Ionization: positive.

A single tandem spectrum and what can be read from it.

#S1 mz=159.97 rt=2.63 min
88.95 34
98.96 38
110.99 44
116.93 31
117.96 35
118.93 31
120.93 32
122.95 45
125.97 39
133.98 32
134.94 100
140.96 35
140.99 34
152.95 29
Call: Reads as inorganic or metal-containing ion.
